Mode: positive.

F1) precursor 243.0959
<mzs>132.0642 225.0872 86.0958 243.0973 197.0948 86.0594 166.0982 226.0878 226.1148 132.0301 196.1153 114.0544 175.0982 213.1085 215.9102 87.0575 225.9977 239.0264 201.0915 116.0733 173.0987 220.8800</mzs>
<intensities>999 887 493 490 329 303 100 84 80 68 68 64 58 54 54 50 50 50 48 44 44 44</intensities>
<assignment>"C5H10NO3+" "C10H13N2O4+ (H2O lost)" "C5H12N+" "C10H15N2O5+ precursor" "" "C4H8NO+" "" "" "" "" "" "C5H8NO2+" "" "" "" "" "" "" "" "" "" ""</assignment>
Annotation: Ion formula probably C10H15N2O5+. This scan alone may not settle the call. Confidence 0.67. RT = 0.9 min.
Candidates for C10H14N2O5 [M+H]+, with the chance of each: O=C(O)CCC1NC(=O)C2CC(O)CN2C1=O (in silico): 0.13; none of these: 0.87

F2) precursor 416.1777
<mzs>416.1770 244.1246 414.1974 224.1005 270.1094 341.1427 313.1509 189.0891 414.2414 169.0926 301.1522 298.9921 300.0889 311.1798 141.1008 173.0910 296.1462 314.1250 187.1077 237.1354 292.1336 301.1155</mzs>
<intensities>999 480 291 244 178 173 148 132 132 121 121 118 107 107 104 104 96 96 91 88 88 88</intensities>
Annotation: By mass alone: 173.0910 C7H13N2O3+. RT = 0.9 min

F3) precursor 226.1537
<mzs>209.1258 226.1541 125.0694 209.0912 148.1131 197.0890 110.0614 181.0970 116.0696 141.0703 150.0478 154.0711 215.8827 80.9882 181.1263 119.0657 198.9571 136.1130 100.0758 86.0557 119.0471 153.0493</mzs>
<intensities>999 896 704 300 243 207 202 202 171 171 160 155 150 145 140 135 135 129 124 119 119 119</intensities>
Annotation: Ion formula C11H20N3O2+; adduct and structure open. This scan alone may not settle the call. RT = 0.9 min

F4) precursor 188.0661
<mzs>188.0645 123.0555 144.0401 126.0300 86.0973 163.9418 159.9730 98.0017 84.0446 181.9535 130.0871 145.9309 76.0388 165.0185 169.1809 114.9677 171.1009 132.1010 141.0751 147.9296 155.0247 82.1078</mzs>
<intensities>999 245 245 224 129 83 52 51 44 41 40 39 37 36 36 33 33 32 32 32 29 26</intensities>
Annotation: Likely formula C6H9N3O4 ([M+H]+, ion C6H10N3O4+). RT = 0.9 min

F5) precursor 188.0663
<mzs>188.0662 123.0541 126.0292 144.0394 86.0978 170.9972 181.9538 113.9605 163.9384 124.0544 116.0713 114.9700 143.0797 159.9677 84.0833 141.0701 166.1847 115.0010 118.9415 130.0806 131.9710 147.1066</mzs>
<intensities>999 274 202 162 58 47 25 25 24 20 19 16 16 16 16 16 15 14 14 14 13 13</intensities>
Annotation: Ion formula C6H10N3O4+; adduct and structure open. This scan alone may not settle the call. RT = 0.9 min

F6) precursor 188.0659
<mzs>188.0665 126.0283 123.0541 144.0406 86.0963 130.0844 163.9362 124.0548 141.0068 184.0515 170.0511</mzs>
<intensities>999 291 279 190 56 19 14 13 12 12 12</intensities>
<assignment>"C6H10N3O4+ precursor" "C4H4N3O2+ (C2H6O2 lost)" "" "C4H6N3O3+ (C2H4O lost)" "" "" "" "" "" "" ""</assignment>
Annotation: Likely formula C6H9N3O4 ([M+H]+, ion C6H10N3O4+). This scan alone may not settle the call. Confidence 0.86. RT = 0.9 min.
Candidates for C6H9N3O4 [M+H]+, with the chance of each: Hydroxymetronidazole, O=[N+]([O-])c1cnc(CO)n1CCO: 0.43; none of these: 0.57

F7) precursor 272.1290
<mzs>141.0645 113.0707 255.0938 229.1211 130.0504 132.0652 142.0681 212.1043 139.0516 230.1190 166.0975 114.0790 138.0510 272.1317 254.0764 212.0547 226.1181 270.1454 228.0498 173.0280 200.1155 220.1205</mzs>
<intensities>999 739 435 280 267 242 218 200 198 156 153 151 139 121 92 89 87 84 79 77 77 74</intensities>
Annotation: Ion formula probably C16H18NO3+. This scan alone may not settle the call. Some main peaks are unassigned, so the spectrum may be mixed. RT = 0.9 min

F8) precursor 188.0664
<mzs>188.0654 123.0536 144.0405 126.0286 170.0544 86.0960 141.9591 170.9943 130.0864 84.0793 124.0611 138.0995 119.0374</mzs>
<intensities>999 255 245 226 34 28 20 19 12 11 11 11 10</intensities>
<assignment>"C6H10N3O4+ precursor" "" "C4H6N3O3+ (C2H4O lost)" "C4H4N3O2+ (C2H6O2 lost)" "C6H8N3O3+ (H2O lost)" "" "" "" "" "" "" "" ""</assignment>
Annotation: Likely formula C6H9N3O4 ([M+H]+, ion C6H10N3O4+). This scan alone may not settle the call. Confidence 0.86. RT = 0.9 min.
Candidates for C6H9N3O4 [M+H]+, with the chance of each: Hydroxymetronidazole, O=[N+]([O-])c1cnc(CO)n1CCO: 0.43; none of these: 0.57

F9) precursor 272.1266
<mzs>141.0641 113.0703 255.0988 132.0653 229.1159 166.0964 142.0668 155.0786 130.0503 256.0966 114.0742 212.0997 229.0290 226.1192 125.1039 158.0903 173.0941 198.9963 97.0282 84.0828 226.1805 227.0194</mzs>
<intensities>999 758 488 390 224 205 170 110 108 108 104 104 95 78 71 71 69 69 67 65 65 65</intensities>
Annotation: Ion formula probably C16H18NO3+. This scan alone may not settle the call. Some main peaks are unassigned, so the spectrum may be mixed. RT = 0.9 min

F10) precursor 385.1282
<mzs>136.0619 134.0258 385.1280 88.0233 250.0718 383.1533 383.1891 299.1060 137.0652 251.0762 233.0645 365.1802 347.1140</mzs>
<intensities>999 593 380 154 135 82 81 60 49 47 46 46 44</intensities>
<assignment>"C5H6N5+ protonated adenine" "C4H8NO2S+ (piece *SCCC(N)C(=O)O)" "C14H21N6O5S+ precursor" "" "" "" "" "" "" "" "" "" ""</assignment>
Annotation: [M+H]+ of C14H20N6O5S, probably S-adenosylhomocysteine, Nc1ncnc2c1ncn2C1OC(CSCCC(N)C(=O)O)C(O)C1O. Class: 5'-deoxyribonucleosides. Confidence 0.86. RT = 0.9 min.
Candidates for C14H20N6O5S [M+H]+, with the chance of each: S-adenosylhomocysteine, Nc1ncnc2c1ncn2C1OC(CSCCC(N)C(=O)O)C(O)C1O: 0.86; none of these: 0.14

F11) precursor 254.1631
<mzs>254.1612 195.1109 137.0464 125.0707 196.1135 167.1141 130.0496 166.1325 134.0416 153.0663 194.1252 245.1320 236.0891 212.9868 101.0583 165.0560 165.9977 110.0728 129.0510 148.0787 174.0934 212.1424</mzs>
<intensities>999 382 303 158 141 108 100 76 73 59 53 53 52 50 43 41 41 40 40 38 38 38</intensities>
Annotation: By mass alone: 166.1325 C9H16N3+. RT = 1.0 min

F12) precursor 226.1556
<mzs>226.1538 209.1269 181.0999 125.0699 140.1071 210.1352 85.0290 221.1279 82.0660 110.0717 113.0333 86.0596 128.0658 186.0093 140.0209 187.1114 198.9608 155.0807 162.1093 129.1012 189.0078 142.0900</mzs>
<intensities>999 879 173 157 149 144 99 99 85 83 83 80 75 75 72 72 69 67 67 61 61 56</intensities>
<assignment>"C11H20N3O2+ precursor" "C11H17N2O2+ (NH3 lost)" "" "C6H9N2O+" "C8H14NO+ (C3H6N2O lost)" "C11H18N2O2+•" "C4H5O2+" "" "" "" "C4H5N2O2+" "C4H8NO+" "" "" "" "" "" "C7H11N2O2+ (C4H9N lost)" "" "C6H13N2O+ (C5H7NO lost)" "" ""</assignment>
Annotation: Ion formula probably C11H20N3O2+. This scan alone may not settle the call. Confidence 0.84. RT = 1.0 min

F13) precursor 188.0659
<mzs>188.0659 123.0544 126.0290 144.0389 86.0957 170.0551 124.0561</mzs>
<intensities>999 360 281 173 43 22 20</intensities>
<assignment>"C6H10N3O4+ precursor" "" "C4H4N3O2+ (C2H6O2 lost)" "C4H6N3O3+ (C2H4O lost)" "" "C6H8N3O3+ (H2O lost)" ""</assignment>
Annotation: Ion formula C6H10N3O4+; adduct and structure open. Confidence 1.00. RT = 1.0 min

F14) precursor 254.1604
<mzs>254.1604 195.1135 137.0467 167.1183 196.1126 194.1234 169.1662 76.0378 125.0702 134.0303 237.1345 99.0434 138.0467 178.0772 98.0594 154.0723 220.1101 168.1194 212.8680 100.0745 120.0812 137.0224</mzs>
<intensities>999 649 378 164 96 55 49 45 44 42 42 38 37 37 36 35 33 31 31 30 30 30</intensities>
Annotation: Ion formula C11H20N5O2+; adduct and structure open. This scan alone may not settle the call. RT = 1.0 min

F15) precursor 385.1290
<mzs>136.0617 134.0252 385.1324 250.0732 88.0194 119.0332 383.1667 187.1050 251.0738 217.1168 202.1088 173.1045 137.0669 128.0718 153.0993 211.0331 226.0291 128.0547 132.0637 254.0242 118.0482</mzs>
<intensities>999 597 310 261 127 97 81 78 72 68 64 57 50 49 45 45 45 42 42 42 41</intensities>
<assignment>"C5H6N5+ protonated adenine" "" "" "" "" "C4H7O4+" "" "" "" "C9H17N2O4+" "" "" "" "" "" "C8H7N2O5+" "" "" "" "" ""</assignment>
Annotation: [M+H]+ of C14H20N6O5S, probably S-adenosylhomocysteine, Nc1ncnc2c1ncn2C1OC(CSCCC(N)C(=O)O)C(O)C1O. Class: 5'-deoxyribonucleosides. Confidence 0.82. RT = 1.0 min.
Candidates for C14H20N6O5S [M+H]+, with the chance of each: S-adenosylhomocysteine, Nc1ncnc2c1ncn2C1OC(CSCCC(N)C(=O)O)C(O)C1O: 0.82; none of these: 0.18

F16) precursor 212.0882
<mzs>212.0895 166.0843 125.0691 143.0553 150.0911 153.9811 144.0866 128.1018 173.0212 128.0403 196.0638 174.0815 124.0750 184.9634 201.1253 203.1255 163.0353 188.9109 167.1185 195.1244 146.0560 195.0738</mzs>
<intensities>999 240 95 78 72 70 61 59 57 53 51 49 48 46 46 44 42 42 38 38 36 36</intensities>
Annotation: Ion formula C8H15NNaO4+; adduct and structure open. Another ion of the same compound would help confirm this. RT = 1.0 min

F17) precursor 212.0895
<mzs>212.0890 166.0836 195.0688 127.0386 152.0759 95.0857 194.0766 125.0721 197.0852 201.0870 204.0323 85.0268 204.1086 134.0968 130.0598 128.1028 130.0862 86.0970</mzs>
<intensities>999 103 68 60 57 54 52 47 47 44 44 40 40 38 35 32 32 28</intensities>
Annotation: Ion formula C8H15NNaO4+; adduct and structure open. Another ion of the same compound would help confirm this. RT = 1.0 min

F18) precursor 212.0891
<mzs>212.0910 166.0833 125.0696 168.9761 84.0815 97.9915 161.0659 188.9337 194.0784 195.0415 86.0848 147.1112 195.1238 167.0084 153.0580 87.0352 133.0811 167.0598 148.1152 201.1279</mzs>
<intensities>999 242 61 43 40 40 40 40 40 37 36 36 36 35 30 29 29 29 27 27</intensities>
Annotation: Mass differences fit H2O to 194.0784, CH2O2 to 166.0833. By mass alone: 147.1112 C6H15N2O2+. RT = 1.0 min

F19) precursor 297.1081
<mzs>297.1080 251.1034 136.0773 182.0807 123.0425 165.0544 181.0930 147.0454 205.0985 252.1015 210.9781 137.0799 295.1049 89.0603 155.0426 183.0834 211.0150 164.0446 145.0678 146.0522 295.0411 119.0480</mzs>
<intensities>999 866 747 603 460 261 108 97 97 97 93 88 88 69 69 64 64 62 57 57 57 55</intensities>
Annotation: Likely formula C13H16N2O6 ([M+H]+, ion C13H17N2O6+). RT = 1.1 min

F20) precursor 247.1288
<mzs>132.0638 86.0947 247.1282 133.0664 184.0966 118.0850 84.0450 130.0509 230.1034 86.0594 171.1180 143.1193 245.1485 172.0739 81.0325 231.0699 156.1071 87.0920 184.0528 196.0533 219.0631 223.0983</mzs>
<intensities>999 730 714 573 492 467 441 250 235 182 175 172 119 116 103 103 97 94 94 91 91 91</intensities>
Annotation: Likely formula C10H18N2O5 ([M+H]+, ion C10H19N2O5+). RT = 1.1 min

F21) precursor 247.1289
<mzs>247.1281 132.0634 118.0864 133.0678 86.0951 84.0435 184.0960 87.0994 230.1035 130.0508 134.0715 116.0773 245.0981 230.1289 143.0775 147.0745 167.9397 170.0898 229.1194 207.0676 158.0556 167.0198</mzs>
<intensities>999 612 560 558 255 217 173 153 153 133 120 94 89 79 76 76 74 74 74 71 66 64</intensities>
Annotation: Likely formula C10H18N2O5 ([M+H]+, ion C10H19N2O5+). RT = 1.1 min

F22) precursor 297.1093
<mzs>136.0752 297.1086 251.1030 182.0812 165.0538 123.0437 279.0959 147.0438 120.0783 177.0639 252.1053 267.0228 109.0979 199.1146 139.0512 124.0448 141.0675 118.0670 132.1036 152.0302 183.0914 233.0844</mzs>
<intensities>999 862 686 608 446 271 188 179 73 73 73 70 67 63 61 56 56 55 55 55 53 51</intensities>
<assignment>"C8H10NO+" "C13H17N2O6+ precursor" "C12H15N2O4+ (CH2O2 lost)" "C9H12NO3+" "C9H9O3+" "C7H7O2+" "C13H15N2O5+ (H2O lost)" "C9H7O2+" "" "" "" "" "" "" "" "" "" "" "" "" "C12H11N2+" ""</assignment>
Annotation: Ion formula probably C13H17N2O6+. Confidence 0.56. RT = 1.1 min.
Candidates for C13H16N2O6 [M+H]+, with the chance of each: Aspartyltyrosine, NC(CC(=O)O)C(=O)NC(Cc1ccc(O)cc1)C(=O)O: 0.21; NC(CC(=O)NC(Cc1ccc(O)cc1)C(=O)O)C(=O)O: 0.13; none of these: 0.66

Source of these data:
Organism: Homo sapiens
Acquired on: maXis
Preparation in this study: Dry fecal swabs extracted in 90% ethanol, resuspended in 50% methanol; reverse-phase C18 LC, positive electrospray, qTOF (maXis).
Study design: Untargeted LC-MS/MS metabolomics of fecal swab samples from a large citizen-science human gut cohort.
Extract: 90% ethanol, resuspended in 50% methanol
Clinical group: unhealthy (not otherwise specified)
Material: feces
Dataset: AmericanGut3K dataset
Accession: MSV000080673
